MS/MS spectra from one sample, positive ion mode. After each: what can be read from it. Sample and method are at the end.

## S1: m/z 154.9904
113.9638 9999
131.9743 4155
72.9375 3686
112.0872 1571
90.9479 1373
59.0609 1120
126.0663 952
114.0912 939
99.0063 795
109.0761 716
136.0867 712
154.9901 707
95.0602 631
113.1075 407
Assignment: Likely iron adduct ion: FeC4H7N2O+. Eluted at 4.5 min.

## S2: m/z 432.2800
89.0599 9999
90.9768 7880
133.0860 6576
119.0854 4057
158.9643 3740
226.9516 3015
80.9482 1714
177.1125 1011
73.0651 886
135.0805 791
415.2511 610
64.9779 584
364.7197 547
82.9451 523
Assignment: [M+NH4]+ of C18H38O10, probably Nonaethylene glycol, OCCOCCOCCOCCOCCOCCOCCOCCOCCO. Eluted at 4.5 min.
Possible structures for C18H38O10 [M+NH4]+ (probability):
- Nonaethylene glycol, OCCOCCOCCOCCOCCOCCOCCOCCOCCO (0.88)
- not listed (0.12)
Peak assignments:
- 73.0651 = C4H9O+
- 89.0599 = C4H9O2+ (piece *CCOCCO)
- 119.0854 = C9H11+
- 133.0860 = C6H13O3+ (piece *CCOCCOCCO)
- 135.0805 = C9H11O+
- 177.1125 = C8H17O4+ (piece *CCOCCOCCOCCO)
- 415.2511 = C18H39O10+ loss of NH3

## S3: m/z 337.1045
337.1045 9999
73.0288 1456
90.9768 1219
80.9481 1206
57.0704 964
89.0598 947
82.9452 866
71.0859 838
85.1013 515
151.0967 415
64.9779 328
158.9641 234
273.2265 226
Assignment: Best ion formula, uncertain: C20H17O5+. May be an in-source fragment. Eluted at 4.5 min.

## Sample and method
Acquired on: Q Exactive
Run type: blank
Method: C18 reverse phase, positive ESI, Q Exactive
Tags: SEED, untargeted metabolomics, fecal
